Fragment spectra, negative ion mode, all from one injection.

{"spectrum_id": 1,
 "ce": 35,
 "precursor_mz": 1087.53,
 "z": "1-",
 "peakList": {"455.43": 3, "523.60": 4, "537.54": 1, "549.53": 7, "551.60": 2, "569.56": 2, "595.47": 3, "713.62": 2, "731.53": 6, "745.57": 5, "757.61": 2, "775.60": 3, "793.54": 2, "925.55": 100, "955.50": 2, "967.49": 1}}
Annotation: Ion formula probably C53H83O23-. A better scan would help confirm this. RT = 56.2 min

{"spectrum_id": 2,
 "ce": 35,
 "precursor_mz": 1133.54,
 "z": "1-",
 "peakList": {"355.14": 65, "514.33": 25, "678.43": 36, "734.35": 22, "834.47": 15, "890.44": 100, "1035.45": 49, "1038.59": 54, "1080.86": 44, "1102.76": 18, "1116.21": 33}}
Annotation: The ion is C54H85O25-. This ion alone may not settle the call. RT = 56.2 min

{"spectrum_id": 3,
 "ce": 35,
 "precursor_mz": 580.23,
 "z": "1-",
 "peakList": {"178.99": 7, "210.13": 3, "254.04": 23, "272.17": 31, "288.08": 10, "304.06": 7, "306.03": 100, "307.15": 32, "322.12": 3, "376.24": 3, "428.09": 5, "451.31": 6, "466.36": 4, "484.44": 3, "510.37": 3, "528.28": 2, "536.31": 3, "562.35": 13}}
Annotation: Ion formula probably C26H37F3NO10-. This ion alone may not settle the call. RT = 59.1 min

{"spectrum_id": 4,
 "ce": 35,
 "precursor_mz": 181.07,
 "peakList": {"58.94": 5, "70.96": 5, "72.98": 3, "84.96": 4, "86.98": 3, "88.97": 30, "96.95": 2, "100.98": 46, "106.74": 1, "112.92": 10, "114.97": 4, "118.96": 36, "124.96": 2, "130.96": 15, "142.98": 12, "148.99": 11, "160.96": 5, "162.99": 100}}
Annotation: The ion is C6H13O6-. A better scan would help confirm this. RT = 57.4 min

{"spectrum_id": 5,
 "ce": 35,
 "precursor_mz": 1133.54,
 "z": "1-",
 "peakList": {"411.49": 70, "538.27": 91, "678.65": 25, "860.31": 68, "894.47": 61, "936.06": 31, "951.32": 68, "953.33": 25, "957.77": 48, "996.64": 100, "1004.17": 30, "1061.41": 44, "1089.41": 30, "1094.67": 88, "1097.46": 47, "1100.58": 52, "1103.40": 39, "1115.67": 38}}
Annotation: The ion is C54H85O25-. This ion alone may not settle the call. RT = 56.2 min

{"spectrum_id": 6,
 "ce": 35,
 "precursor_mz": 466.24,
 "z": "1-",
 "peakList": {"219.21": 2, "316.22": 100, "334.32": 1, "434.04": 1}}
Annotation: The ion is C24H36NO8-. A better scan would help confirm this. RT = 59.2 min

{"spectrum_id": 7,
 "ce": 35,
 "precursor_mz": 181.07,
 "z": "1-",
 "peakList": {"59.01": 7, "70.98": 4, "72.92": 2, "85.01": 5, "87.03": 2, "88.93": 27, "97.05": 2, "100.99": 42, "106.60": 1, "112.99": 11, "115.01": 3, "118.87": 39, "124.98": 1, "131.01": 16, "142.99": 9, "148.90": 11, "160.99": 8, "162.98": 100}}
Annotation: The ion is C6H13O6-. This ion alone may not settle the call. RT = 59.9 min

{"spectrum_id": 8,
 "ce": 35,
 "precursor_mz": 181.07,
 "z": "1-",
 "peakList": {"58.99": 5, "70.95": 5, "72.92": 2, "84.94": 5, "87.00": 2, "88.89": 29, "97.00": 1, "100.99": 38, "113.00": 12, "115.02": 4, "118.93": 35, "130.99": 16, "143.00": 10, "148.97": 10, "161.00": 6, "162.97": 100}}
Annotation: The ion is C6H13O6-. A better scan would help confirm this. RT = 59.6 min

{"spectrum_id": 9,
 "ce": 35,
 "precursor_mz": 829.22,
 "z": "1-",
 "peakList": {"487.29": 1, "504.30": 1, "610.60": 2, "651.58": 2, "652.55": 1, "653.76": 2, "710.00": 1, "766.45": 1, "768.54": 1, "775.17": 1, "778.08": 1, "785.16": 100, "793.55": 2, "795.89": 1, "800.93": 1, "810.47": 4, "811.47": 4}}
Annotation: Ion formula probably C39H41O20-. A better scan would help confirm this. RT = 55.7 min

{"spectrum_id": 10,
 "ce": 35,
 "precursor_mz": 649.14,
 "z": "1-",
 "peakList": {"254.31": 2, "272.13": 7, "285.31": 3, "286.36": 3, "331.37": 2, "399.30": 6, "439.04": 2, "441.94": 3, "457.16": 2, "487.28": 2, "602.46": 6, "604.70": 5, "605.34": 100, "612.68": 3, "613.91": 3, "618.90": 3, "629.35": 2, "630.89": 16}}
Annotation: Ion formula probably C29H29O17-. A better scan would help confirm this. RT = 59.0 min

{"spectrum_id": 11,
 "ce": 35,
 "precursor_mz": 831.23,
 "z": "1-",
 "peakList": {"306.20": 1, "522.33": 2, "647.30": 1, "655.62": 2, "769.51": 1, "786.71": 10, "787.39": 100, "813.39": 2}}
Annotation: Ion formula probably C39H43O20-. A better scan would help confirm this. RT = 57.1 min

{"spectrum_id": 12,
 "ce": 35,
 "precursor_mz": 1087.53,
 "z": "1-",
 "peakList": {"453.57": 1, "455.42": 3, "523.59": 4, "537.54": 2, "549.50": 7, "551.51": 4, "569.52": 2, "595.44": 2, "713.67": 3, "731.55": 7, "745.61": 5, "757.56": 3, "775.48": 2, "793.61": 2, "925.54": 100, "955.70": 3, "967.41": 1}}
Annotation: Ion formula probably C53H83O23-. This ion alone may not settle the call. RT = 56.1 min

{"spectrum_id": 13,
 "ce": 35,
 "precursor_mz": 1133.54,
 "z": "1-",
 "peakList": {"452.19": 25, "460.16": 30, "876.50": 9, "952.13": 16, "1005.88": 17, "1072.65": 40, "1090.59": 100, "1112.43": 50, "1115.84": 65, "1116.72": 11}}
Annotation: Ion formula probably C54H85O25-. A better scan would help confirm this. RT = 56.2 min

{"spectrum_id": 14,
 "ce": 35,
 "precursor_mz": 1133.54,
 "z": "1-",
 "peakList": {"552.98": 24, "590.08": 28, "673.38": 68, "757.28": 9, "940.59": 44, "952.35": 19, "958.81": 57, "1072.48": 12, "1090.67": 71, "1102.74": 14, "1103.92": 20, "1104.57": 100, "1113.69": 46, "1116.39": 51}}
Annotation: Ion formula probably C54H85O25-. A better scan would help confirm this. RT = 56.1 min

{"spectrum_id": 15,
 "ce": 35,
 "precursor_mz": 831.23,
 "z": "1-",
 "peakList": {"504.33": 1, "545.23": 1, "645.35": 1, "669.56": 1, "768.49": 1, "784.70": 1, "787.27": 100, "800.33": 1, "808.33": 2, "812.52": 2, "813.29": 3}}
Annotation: Ion formula probably C39H43O20-. A better scan would help confirm this. RT = 56.9 min

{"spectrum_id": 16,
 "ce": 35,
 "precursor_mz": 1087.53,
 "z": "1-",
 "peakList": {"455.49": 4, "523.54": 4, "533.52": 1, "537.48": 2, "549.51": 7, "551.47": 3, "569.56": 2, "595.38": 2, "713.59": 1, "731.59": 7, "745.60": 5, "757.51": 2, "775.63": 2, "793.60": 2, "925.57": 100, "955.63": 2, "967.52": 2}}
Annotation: Ion formula probably C53H83O23-. This ion alone may not settle the call. RT = 56.1 min

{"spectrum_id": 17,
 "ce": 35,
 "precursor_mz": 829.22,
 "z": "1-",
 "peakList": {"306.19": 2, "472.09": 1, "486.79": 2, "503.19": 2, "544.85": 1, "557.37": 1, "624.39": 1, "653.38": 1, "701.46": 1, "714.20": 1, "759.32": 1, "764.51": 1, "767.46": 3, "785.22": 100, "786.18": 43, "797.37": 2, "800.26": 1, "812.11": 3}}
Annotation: Ion formula probably C39H41O20-. A better scan would help confirm this. RT = 55.8 min

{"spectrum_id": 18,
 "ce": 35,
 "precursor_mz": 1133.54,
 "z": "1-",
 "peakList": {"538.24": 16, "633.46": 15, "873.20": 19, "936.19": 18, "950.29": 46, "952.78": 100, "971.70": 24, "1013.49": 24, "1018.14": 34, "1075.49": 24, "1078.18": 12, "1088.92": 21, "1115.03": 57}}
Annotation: Ion formula probably C54H85O25-. A better scan would help confirm this. RT = 56.1 min

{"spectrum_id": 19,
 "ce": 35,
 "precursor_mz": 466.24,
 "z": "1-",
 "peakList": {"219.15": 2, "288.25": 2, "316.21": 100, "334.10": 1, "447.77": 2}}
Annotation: The ion is C24H36NO8-. A better scan would help confirm this. RT = 59.0 min

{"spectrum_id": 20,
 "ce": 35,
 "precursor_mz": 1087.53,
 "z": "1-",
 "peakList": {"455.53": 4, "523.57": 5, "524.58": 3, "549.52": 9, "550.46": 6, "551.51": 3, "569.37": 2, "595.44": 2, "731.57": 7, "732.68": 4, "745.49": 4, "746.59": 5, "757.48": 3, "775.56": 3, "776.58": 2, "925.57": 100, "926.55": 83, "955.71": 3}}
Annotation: Ion formula probably C53H83O23-. This ion alone may not settle the call. RT = 56.1 min

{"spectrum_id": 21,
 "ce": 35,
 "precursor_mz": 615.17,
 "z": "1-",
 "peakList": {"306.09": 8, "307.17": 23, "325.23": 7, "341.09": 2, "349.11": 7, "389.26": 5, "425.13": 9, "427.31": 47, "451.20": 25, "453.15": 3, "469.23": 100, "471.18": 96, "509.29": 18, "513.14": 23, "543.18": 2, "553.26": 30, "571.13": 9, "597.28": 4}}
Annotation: The ion is C30H31O14-. A better scan would help confirm this. RT = 56.0 min

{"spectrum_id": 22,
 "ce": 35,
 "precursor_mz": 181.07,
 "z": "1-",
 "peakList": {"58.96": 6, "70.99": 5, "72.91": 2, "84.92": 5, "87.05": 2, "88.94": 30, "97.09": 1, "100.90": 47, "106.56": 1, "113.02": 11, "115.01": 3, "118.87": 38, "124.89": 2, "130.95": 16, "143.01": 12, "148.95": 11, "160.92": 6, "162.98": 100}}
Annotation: The ion is C6H13O6-. A better scan would help confirm this. RT = 59.5 min

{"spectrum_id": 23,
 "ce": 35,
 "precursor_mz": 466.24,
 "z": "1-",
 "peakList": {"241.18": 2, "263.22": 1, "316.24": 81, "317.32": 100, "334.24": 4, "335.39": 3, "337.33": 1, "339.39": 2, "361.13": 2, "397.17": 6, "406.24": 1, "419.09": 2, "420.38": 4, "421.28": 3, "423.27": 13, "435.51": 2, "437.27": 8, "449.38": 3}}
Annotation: The ion is C24H36NO8-. A better scan would help confirm this. RT = 59.1 min

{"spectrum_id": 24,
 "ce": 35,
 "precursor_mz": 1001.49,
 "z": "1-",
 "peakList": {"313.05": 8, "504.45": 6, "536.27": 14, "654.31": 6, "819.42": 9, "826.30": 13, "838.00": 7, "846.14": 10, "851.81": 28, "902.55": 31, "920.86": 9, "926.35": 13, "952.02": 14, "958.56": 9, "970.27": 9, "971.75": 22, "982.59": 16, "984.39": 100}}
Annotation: Ion formula probably C49H77O21-. A better scan would help confirm this. RT = 56.7 min

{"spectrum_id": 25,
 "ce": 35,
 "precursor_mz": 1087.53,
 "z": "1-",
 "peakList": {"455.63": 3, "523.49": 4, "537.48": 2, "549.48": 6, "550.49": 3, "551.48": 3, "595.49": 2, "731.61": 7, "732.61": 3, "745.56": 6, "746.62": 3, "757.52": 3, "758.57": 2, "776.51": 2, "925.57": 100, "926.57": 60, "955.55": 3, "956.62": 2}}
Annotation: Ion formula probably C53H83O23-. A better scan would help confirm this. RT = 56.2 min

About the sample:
Listed for the study as a whole: Petroselinum crispum, blank sample
MS platform: LTQ-FT (Thermo Fisher Scientific)
This injection: organism: Petroselinum crispum; treatment: cultivation shelf grown; tissue: root; cultivar: Paramount
Title: LC-MS analysis of parsley
